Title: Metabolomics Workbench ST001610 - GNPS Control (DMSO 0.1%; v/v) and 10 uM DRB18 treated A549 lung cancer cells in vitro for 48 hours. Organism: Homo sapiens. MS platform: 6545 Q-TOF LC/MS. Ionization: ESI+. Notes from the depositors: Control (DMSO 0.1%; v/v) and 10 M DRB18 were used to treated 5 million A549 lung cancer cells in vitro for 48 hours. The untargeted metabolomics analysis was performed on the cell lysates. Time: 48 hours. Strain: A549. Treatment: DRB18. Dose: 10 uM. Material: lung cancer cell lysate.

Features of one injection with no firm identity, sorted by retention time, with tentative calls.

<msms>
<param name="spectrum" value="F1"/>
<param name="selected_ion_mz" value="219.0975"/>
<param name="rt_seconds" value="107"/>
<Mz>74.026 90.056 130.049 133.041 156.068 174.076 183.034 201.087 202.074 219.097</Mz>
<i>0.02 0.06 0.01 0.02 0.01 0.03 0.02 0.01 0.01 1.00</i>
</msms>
Ion formula C8H15N2O5+; adduct and structure open.

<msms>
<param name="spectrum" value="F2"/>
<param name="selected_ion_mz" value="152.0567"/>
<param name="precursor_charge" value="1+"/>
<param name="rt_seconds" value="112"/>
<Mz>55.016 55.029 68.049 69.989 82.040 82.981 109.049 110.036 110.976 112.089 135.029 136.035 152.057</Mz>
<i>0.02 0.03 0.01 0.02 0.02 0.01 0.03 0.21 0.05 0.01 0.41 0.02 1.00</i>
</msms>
Ion formula C5H6N5O+; adduct and structure open. Likely class: Imidazopyrimidines. This scan alone may not settle the call.
Peaks:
- m/z 55.029 C2H3N2+
- m/z 82.040 C3H4N3+
- m/z 110.036 C4H4N3O+
- m/z 135.029 C5H3N4O+
- m/z 152.057 C5H6N5O+ (precursor)

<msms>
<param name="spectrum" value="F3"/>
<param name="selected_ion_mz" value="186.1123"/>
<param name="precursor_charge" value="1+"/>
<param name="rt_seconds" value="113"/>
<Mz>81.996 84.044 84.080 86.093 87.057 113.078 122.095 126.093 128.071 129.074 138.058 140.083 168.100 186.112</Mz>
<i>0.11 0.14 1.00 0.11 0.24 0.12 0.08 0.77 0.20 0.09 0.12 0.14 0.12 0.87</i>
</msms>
C9H16NO3+; most likely C9H15NO3 as [M+H]+. No structure assigned.

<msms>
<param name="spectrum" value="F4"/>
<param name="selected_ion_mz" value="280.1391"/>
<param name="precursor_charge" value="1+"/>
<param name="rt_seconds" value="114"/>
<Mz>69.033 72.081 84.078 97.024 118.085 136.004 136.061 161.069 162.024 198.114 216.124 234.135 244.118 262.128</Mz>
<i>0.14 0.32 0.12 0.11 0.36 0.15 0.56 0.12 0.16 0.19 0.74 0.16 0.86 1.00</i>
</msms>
C11H22NO7+; most likely C11H21NO7 as [M+H]+. No structure assigned. Likely class: Carboxylic acids and derivatives.
Peaks:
- m/z 69.033 C4H5O+
- m/z 72.081 C4H10N+
- m/z 216.124 C10H18NO4+
- m/z 244.118 C11H18NO5+
- m/z 262.128 C11H20NO6+
Possible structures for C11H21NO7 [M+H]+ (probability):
- CC(C)C(NCC(=O)C(O)C(O)C(O)CO)C(=O)O: 0.23
- N-(1-deoxy-fructopyranos-1-yl)-valine betaine, CC(C)C(NCC1(O)OCC(O)C(O)C1O)C(=O)O: 0.08
- N-(1-Deoxy-1-fructosyl)valine, CC(C)C(NCC1(O)OC(CO)C(O)C1O)C(=O)O: 0.07
- Fructosyl valine, CC(C)C(NC1(CO)OC(CO)C(O)C1O)C(=O)O: 0.04
- other: 0.58

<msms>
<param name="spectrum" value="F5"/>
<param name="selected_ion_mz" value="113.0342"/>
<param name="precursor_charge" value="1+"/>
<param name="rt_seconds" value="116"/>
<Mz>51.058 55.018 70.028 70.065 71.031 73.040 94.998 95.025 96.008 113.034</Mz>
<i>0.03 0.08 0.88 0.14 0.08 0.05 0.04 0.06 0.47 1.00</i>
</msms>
Likely Uracil, O=c1cc[nH]c(=O)[nH]1 (C4H4N2O2, [M+H]+). Likely class: Diazines.
Peaks:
- m/z 55.018 C3H3O+
- m/z 70.028 C3H4NO+
- m/z 96.008 C4H2NO2+
- m/z 113.034 C4H5N2O2+ (precursor)
Possible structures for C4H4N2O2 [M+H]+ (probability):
- Uracil, O=c1cc[nH]c(=O)[nH]1: 0.76
- other: 0.24

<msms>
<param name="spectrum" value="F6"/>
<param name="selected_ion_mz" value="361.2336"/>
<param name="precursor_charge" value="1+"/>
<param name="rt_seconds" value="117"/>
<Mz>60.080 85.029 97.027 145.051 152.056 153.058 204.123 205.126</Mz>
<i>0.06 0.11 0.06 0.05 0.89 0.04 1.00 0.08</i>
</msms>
By mass alone: 85.029 C4H5O2+, 60.080 C3H10N+.

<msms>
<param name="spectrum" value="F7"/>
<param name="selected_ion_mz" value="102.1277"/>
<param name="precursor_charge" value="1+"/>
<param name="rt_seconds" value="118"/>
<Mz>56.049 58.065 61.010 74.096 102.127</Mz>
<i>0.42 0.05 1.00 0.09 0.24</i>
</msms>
Ion formula probably C6H16N+. Much of the strong signal is not assigned to this ion.

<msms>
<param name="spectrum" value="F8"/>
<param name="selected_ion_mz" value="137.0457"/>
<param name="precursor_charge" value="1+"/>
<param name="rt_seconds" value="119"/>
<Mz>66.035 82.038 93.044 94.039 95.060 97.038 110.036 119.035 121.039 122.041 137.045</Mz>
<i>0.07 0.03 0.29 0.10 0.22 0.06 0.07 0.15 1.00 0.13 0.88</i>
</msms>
C5H5N4O+; most likely C5H4N4O as [M+H]+. No structure assigned. Much of the strong signal is not assigned to this ion.

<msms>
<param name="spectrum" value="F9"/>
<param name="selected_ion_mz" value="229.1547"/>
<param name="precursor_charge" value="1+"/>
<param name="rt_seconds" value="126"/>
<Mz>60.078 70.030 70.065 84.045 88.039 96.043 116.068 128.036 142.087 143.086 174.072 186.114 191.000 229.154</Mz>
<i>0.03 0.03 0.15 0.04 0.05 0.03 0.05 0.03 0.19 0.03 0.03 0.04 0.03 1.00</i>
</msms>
Ion formula probably C11H21N2O3+. This spectrum alone may not be enough to confirm it.

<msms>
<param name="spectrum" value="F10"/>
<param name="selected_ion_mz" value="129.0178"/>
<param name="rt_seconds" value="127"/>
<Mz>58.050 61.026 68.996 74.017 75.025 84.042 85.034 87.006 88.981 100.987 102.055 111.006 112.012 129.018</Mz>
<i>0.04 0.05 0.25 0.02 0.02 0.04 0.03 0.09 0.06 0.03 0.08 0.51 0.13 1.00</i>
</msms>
Losses from the precursor: H2O to 111.006, C2H2O to 87.006, C2H4O2 to 68.996.

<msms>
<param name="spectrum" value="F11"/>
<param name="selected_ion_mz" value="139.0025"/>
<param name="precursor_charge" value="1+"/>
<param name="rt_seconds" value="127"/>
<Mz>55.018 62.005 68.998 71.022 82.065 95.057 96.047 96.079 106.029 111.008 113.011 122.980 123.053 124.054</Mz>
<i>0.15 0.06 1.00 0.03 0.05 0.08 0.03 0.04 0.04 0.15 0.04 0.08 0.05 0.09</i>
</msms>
Ion formula probably C6H3O4+. This spectrum alone may not be enough to confirm it.
Peaks:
- m/z 55.018 C3H3O+
- m/z 68.998 C3HO2+
- m/z 111.008 C5H3O3+
Possible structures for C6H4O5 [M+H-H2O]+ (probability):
- 2-hydroxy-6-oxopyran-4-carboxylic acid, O=C(O)c1cc(O)oc(=O)c1: 0.04
- 4-hydroxy-6-oxopyran-3-carboxylic acid, O=C(O)c1coc(=O)cc1O: 0.04
- 4-hydroxy-6-oxopyran-2-carboxylic acid, O=C(O)c1cc(O)cc(=O)o1: 0.03
- other: 0.89

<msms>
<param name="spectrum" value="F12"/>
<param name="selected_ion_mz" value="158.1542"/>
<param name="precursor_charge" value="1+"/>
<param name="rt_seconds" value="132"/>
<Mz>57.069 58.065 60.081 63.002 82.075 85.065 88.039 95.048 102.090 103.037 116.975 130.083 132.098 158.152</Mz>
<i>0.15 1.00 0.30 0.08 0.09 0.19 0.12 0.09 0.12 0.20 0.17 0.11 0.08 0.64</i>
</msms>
Tentatively 2,2,6,6-Tetramethyl-4-piperidinol, CC1(C)CC(O)CC(C)(C)N1 (C9H19NO, [M+H]+).
Peaks:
- m/z 57.069 C4H9+
- m/z 58.065 C3H8N+
- m/z 60.081 C3H10N+
- m/z 85.065 C5H9O+
- m/z 102.090 C5H12NO+
- m/z 158.152 C9H20NO+ (precursor)
Possible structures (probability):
- 2,2,6,6-Tetramethyl-4-piperidinol, CC1(C)CC(O)CC(C)(C)N1 as [M+H]+: 0.57
- 1-(1,1-dimethylpiperidin-1-ium-2-yl)ethanol, CC(O)C1CCCC[N+]1(C)C as [M]+: 0.03
- other: 0.40

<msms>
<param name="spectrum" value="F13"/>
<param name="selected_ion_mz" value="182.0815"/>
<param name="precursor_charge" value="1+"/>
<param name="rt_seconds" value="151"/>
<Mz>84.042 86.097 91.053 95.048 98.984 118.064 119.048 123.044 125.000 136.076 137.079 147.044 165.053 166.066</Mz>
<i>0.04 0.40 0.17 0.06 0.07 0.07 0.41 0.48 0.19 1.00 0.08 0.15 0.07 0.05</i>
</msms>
Likely Tyrosine, NC(Cc1ccc(O)cc1)C(=O)O (C9H11NO3, [M+H]+). Likely class: Carboxylic acids and derivatives.
Peaks:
- m/z 91.053 C7H7+ benzyl/tropylium
- m/z 95.048 C6H7O+ (piece *c1ccc(O)cc1)
- m/z 118.064 C8H8N+
- m/z 119.048 C8H7O+
- m/z 123.044 C7H7O2+
- m/z 136.076 C8H10NO+ tyrosine immonium
- m/z 147.044 C9H7O2+
Possible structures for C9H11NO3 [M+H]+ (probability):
- Tyrosine, NC(Cc1ccc(O)cc1)C(=O)O: 0.89
- other: 0.11

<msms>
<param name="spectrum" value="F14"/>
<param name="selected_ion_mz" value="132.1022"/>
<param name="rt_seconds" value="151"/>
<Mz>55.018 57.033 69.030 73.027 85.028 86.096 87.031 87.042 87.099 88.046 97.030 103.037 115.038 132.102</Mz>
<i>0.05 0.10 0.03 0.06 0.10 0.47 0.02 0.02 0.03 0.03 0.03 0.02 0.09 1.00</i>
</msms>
C6H14NO2+; most likely C6H13NO2 as [M+H]+. No structure assigned. Likely class: Carboxylic acids and derivatives.
Peaks:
- m/z 55.018 C3H3O+
- m/z 57.033 C3H5O+
- m/z 86.096 C5H12N+
- m/z 132.102 C6H14NO2+ (precursor)
Possible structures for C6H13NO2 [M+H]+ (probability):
- Leucine, CC(C)CC(N)C(=O)O: 0.12
- Isoleucine, CCC(C)C(N)C(=O)O: 0.08
- other: 0.80

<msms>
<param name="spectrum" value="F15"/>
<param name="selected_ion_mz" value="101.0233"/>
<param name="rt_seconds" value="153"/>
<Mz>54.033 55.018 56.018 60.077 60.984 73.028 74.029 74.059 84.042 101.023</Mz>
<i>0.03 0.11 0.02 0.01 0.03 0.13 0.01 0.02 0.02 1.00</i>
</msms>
Losses from the precursor: CO to 73.028, CH2O2 to 55.018. By mass alone: 73.028 C3H5O2+, 55.018 C3H3O+.

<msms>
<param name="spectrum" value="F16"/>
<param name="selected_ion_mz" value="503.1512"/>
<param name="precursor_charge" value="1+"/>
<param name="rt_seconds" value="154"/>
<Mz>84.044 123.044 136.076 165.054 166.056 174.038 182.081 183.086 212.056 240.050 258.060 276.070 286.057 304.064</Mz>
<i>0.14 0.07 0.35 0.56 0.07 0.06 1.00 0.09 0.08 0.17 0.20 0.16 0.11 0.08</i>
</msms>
Ion formula probably C20H27N2O13+.
Peaks:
- m/z 84.044 C4H6NO+
- m/z 123.044 C7H7O2+
- m/z 136.076 C8H10NO+
- m/z 165.054 C9H9O3+
- m/z 182.081 C9H12NO3+
- m/z 212.056 C9H10NO5+
- m/z 240.050 C10H10NO6+
- m/z 258.060 C10H12NO7+
- m/z 276.070 C10H14NO8+
- m/z 304.064 C11H14NO9+
Possible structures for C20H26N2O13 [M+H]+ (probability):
- O=C(O)CCC(NC(=O)C(O)C(O)C(O)C(O)C(=O)O)C(=O)NC(Cc1ccc(O)cc1)C(=O)O (in silico): 0.13
- other: 0.87

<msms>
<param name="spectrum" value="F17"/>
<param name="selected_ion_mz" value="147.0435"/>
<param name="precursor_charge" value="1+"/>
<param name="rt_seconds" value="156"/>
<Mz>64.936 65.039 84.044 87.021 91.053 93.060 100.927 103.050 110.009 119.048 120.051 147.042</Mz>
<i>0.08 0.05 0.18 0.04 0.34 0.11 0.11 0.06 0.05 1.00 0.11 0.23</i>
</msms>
Ion formula C9H7O2+; adduct and structure open. This scan alone may not settle the call.
Peaks:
- m/z 65.039 C5H5+
- m/z 91.053 C7H7+
- m/z 119.048 C8H7O+
- m/z 147.042 C9H7O2+ (precursor)

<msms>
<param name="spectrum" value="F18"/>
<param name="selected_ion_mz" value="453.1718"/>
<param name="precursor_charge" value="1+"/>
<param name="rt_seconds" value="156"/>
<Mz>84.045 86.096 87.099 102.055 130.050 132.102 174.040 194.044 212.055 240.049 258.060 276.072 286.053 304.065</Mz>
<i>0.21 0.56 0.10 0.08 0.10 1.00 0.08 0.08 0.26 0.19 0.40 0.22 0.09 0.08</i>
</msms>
Ion formula probably C17H29N2O12+. Likely class: Carboxylic acids and derivatives.
Peaks:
- m/z 84.045 C4H6NO+
- m/z 86.096 C5H12N+
- m/z 102.055 C4H8NO2+
- m/z 130.050 C5H8NO3+
- m/z 132.102 C6H14NO2+
- m/z 174.040 C6H8NO5+
- m/z 194.044 C9H8NO4+
- m/z 212.055 C9H10NO5+
- m/z 240.049 C10H10NO6+
- m/z 258.060 C10H12NO7+
- m/z 276.072 C10H14NO8+
- m/z 304.065 C11H14NO9+

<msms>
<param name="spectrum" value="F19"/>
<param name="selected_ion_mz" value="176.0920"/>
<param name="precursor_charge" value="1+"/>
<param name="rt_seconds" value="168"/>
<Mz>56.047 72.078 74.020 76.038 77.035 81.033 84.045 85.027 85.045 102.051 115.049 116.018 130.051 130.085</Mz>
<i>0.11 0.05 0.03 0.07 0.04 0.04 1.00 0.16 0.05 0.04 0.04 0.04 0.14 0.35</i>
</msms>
Losses from the precursor: CH2O2 to 130.085. Tentative formulas, best first: C7H14NO4+ 0.78. The first would be C7H13NO4 as [M+H]+. Under C7H14NO4+: peaks explained: 130.085 C6H12NO2+, 84.045 C4H6NO+, 81.033 C5H5O+.

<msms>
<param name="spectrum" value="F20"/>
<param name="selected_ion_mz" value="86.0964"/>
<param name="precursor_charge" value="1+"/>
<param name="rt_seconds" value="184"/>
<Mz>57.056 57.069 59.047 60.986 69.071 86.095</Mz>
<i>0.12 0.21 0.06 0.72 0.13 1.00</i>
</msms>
Losses from the precursor: NH3 to 69.071. By mass alone: 69.071 C5H9+.

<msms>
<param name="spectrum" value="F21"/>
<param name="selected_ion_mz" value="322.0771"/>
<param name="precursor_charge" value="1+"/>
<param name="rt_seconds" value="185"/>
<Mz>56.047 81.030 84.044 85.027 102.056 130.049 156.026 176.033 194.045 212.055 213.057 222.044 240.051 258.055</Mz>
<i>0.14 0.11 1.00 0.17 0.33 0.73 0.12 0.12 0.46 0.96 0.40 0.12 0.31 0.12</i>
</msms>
By mass alone: 102.056 C4H8NO2+, 84.044 C4H6NO+.

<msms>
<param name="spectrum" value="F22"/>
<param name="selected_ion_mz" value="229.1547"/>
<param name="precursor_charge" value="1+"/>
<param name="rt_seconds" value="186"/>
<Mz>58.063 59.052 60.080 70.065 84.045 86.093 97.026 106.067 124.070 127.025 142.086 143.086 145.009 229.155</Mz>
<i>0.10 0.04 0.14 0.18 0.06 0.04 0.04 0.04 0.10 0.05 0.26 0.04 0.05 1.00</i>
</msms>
Ion formula probably C11H21N2O3+.
Peaks:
- m/z 60.080 C3H10N+
- m/z 70.065 C4H8N+
- m/z 84.045 C4H6NO+
- m/z 127.025 C5H5NO3+•
- m/z 142.086 C7H12NO2+
- m/z 229.155 C11H21N2O3+ (precursor)

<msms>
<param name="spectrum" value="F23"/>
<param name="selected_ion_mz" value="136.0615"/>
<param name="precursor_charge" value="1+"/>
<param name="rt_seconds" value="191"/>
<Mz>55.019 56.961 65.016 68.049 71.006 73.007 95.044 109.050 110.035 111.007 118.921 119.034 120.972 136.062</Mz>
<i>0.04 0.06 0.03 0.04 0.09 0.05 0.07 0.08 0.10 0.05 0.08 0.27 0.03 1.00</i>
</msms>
Ion formula probably C5H6N5+.

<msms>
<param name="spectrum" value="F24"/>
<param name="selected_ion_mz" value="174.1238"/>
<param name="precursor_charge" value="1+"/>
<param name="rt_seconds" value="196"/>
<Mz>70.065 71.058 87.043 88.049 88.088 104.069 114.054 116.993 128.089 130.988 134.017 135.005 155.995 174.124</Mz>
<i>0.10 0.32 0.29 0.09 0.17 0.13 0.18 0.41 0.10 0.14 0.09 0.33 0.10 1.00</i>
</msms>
Ion formula probably C7H16N3O2+. This scan alone may not settle the call.

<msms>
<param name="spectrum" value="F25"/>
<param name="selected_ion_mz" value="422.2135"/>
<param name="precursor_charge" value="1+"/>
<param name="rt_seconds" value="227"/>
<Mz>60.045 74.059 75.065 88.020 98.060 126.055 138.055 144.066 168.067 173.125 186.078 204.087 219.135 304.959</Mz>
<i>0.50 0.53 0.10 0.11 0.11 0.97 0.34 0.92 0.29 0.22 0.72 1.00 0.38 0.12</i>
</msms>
C17H32N3O9+; most likely C17H31N3O9 as [M+H]+. No structure assigned. Likely class: Organooxygen compounds.
Peaks:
- m/z 60.045 C2H6NO+
- m/z 98.060 C5H8NO+
- m/z 126.055 C6H8NO2+
- m/z 138.055 C7H8NO2+
- m/z 144.066 C6H10NO3+
- m/z 168.067 C11H8N2+•
- m/z 186.078 C11H10N2O+•
- m/z 204.087 C8H14NO5+
- m/z 219.135 C9H19N2O4+
Possible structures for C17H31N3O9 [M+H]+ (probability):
- CC(=O)NC1C(OC(C)C(N)C(=O)NC(C(=O)O)C(C)C)OC(CO)C(O)C1O (in silico): 0.17
- other: 0.83

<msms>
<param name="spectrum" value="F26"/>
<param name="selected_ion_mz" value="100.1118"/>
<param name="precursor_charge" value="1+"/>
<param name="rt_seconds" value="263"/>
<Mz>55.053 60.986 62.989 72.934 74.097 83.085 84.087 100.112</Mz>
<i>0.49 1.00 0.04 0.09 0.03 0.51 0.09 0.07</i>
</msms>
Ion formula C6H14N+; adduct and structure open. Much of the strong signal is not assigned to this ion.

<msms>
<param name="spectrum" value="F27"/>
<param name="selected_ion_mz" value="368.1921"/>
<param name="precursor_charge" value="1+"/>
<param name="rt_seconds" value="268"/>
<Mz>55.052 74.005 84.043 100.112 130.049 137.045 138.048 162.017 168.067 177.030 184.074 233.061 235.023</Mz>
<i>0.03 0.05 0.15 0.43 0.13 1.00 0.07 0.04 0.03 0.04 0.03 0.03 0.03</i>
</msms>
By mass alone: 130.049 C5H8NO3+, 100.112 C6H14N+, 84.043 C4H6NO+.

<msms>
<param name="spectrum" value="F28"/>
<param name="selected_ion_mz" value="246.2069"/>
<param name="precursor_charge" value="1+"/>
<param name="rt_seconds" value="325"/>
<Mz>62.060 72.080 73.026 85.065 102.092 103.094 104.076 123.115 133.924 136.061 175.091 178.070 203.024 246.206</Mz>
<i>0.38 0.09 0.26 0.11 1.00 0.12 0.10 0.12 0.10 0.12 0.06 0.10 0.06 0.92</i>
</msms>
By mass alone: 85.065 C5H9O+, 72.080 C4H10N+, 62.060 C2H8NO+.

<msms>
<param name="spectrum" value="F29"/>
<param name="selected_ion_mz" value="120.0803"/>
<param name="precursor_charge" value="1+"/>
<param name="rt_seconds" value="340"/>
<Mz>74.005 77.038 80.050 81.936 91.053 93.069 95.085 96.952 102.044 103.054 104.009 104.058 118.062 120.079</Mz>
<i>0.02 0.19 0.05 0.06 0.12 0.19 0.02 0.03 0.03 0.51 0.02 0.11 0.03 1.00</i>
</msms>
Ion formula probably C8H10N+. This ion alone may not settle the call.
Peaks:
- m/z 77.038 C6H5+
- m/z 93.069 C7H9+
- m/z 103.054 C8H7+
- m/z 120.079 C8H10N+ (precursor)
